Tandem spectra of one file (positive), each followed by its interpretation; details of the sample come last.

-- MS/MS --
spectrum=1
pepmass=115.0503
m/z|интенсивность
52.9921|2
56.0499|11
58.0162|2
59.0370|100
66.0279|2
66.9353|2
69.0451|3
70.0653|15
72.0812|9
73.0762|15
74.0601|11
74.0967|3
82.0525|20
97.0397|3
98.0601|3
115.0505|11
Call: Ion formula probably C4H7N2O2+. Retention 22.0 min.
Peaks: 115.0505: precursor; 56.0499: C3H6N+

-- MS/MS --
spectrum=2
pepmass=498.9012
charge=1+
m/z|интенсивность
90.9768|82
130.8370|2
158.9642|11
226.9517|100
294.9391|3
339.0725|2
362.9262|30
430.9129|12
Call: Reads as inorganic or metal-containing ion. Retention 22.6 min.

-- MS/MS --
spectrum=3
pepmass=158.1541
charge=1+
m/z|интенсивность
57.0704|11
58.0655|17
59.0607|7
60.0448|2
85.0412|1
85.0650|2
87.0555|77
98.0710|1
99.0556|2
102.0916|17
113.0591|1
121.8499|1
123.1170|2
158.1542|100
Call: Likely formula C9H19NO ([M+H]+, ion C9H20NO+). Retention 22.2 min.

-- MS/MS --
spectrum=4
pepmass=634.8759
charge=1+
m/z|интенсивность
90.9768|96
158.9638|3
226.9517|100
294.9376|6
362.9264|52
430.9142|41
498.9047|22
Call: Reads as inorganic or metal-containing ion. Retention 22.6 min.

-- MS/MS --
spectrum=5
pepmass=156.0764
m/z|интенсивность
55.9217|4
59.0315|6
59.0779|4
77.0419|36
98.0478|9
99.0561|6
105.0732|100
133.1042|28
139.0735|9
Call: Ion formula probably C6H10N3O2+. Some main peaks are unassigned, so the spectrum may be mixed. Retention 21.9 min.

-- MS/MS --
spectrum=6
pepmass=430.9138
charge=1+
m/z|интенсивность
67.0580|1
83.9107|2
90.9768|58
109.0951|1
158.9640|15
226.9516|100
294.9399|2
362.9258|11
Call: Reads as inorganic or metal-containing ion. Retention 22.4 min.

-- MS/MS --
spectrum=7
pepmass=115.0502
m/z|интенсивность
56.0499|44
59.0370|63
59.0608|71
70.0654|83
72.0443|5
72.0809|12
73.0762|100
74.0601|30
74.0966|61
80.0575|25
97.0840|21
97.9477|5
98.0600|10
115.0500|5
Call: Ion formula probably C4H7N2O2+. Retention 22.3 min.

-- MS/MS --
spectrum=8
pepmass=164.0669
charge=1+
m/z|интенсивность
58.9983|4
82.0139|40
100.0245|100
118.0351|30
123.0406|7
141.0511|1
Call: Reads as magnesium adduct ion (MgC6H10N3O+). Retention 22.8 min.

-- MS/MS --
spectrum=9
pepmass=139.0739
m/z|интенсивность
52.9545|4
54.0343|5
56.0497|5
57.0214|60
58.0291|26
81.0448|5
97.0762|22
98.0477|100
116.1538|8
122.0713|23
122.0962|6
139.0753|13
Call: Fragments with one fitting formula: 122.0713 C6H8N3+, 97.0762 C5H9N2+, 81.0448 C4H5N2+. Retention 22.0 min.

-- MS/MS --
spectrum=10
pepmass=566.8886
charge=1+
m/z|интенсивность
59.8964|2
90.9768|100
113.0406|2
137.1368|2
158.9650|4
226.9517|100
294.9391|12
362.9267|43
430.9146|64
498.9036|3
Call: Reads as inorganic or metal-containing ion. Retention 22.5 min.

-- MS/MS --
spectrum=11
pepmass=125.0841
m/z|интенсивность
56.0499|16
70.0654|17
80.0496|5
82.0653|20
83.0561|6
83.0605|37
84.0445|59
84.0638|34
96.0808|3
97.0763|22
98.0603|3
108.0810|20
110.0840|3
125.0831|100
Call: Fragments with one fitting formula: 108.0810 C7H10N+, 98.0603 C5H8NO+, 97.0763 C5H9N2+, 96.0808 C6H10N+, 84.0445 C4H6NO+, 83.0605 C4H7N2+, 82.0653 C5H8N+, 80.0496 C5H6N+, 70.0654 C4H8N+, 56.0499 C3H6N+. Retention 22.0 min.

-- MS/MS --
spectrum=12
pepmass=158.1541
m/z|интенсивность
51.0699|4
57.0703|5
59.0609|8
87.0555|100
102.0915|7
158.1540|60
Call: Ion formula probably C9H20NO+. Retention 22.0 min.

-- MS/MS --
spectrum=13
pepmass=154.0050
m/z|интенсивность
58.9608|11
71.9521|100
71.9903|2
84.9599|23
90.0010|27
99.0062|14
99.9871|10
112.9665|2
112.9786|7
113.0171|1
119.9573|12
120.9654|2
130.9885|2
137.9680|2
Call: Reads as inorganic or metal-containing ion. Retention 22.8 min.

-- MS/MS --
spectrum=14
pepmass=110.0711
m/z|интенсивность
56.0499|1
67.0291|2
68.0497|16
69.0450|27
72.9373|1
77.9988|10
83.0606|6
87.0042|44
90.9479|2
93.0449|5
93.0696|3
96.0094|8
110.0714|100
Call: Ion formula probably C5H8N3+. Retention 21.9 min.

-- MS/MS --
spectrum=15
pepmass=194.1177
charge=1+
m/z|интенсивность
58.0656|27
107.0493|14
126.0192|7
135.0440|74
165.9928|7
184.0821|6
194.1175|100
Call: Tentatively (4-carboxyphenyl)methyl-trimethylazanium, C[N+](C)(C)Cc1ccc(C(=O)O)cc1 or a related isomer (C11H16NO2, [M]+). Retention 22.3 min.
Structure candidates for C11H16NO2 [M]+, most likely first: (4-carboxyphenyl)methyl-trimethylazanium, C[N+](C)(C)Cc1ccc(C(=O)O)cc1 34%; (3-carboxyphenyl)methyl-trimethylazanium, C[N+](C)(C)Cc1cccc(C(=O)O)c1 6%; not listed 60%
Peaks: 194.1175: precursor; 135.0440: C8H7O2+; 107.0493: C7H7O+; 58.0656: C3H8N+

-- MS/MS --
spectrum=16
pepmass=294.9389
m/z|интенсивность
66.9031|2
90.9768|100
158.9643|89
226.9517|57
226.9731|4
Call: Reads as inorganic or metal-containing ion. Retention 22.5 min.

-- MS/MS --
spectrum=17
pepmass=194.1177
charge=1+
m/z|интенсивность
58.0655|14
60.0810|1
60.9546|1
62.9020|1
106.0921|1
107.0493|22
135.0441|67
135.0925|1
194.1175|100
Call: Tentatively (4-carboxyphenyl)methyl-trimethylazanium, C[N+](C)(C)Cc1ccc(C(=O)O)cc1 or a related isomer (C11H16NO2, [M]+). Retention 22.4 min.
Structure candidates for C11H16NO2 [M]+, most likely first: (4-carboxyphenyl)methyl-trimethylazanium, C[N+](C)(C)Cc1ccc(C(=O)O)cc1 35%; (3-carboxyphenyl)methyl-trimethylazanium, C[N+](C)(C)Cc1cccc(C(=O)O)c1 6%; not listed 59%
Peaks: 194.1175: precursor; 135.0441: C8H7O2+; 107.0493: C7H7O+; 58.0655: C3H8N+

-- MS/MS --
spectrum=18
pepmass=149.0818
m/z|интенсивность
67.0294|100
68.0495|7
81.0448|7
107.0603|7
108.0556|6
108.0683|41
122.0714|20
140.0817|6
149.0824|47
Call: Likely formula C7H8N4 ([M+H]+, ion C7H9N4+). Retention 21.9 min.
Structure candidates for C7H8N4 [M+H]+, most likely first: (2,6-dimethylpyrimidin-4-yl)cyanamide, Cc1cc(NC#N)nc(C)n1 15%; 5,7-dimethyl-[1,2,4]triazolo[1,5-a]pyrimidine, Cc1cc(C)n2ncnc2n1 10%; 5,7-dimethyl-[1,2,4]triazolo[4,3-c]pyrimidine, Cc1cc2nncn2c(C)n1 5%; 5,7-Dimethyl-[1,2,4]triazolo[4,3-a]pyrimidine, Cc1cc(C)n2cnnc2n1 3%; not listed 67%
Peaks: 149.0824: precursor; 122.0714: C6H8N3+; 108.0683: C6H8N2+•; 108.0556: C5H6N3+; 107.0603: C6H7N2+; 81.0448: C4H5N2+; 68.0495: C4H6N+; 67.0294: C3H3N2+

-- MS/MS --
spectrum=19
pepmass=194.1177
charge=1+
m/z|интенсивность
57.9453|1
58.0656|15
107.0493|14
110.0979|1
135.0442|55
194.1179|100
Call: Tentatively (4-carboxyphenyl)methyl-trimethylazanium, C[N+](C)(C)Cc1ccc(C(=O)O)cc1 or a related isomer (C11H16NO2, [M]+). Retention 22.7 min.
Structure candidates for C11H16NO2 [M]+, most likely first: (4-carboxyphenyl)methyl-trimethylazanium, C[N+](C)(C)Cc1ccc(C(=O)O)cc1 35%; (3-carboxyphenyl)methyl-trimethylazanium, C[N+](C)(C)Cc1cccc(C(=O)O)c1 6%; not listed 59%
Peaks: 194.1179: precursor; 135.0442: C8H7O2+; 107.0493: C7H7O+; 58.0656: C3H8N+

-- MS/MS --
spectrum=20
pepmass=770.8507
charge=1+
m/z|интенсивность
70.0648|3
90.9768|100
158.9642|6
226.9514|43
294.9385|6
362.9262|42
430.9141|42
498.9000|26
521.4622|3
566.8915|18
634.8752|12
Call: Reads as salt cluster ion (C11H7O18F6Na10+). Retention 22.7 min.

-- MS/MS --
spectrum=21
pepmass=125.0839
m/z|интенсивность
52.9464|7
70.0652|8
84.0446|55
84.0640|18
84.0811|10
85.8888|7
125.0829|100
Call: Fragments with one fitting formula: 84.0811 C5H10N+, 84.0446 C4H6NO+, 70.0652 C4H8N+. Retention 22.2 min.

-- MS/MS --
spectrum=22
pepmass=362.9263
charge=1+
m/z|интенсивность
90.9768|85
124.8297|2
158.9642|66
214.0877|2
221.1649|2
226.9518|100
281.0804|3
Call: Reads as inorganic or metal-containing ion. Retention 22.5 min.

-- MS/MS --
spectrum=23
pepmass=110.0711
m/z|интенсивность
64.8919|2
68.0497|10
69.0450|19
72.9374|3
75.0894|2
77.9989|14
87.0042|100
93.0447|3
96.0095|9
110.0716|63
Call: Composition C5H8N3+; not identified further. A better scan would help confirm this. Retention 22.1 min.

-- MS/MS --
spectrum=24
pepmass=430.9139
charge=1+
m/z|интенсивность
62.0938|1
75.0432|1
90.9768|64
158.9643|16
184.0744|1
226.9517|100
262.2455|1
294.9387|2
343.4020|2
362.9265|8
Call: Reads as inorganic or metal-containing ion. Retention 22.5 min.

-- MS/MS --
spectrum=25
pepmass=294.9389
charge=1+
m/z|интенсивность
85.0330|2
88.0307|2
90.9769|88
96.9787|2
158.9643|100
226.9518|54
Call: Reads as inorganic or metal-containing ion. Retention 22.6 min.

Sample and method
Species: Camellia sinensis
Acquired on: Thermo Q-Exactive Focus
Preparation in this study: Tea extracts and fungal cultures analysed by LC-MS/MS on a Thermo Q-Exactive Focus; technical injections of each product.
Study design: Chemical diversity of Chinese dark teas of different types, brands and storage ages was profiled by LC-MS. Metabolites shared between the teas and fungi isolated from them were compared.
Time: 1 years storage
Material: dark tea leaves
Treatment: Fuzhuan brick tea
Factory: Hunan Yiyang Tea Factory Co. Ltd
Title: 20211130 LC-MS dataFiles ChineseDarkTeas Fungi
Tags: Chinese dark teas, fungi
Repository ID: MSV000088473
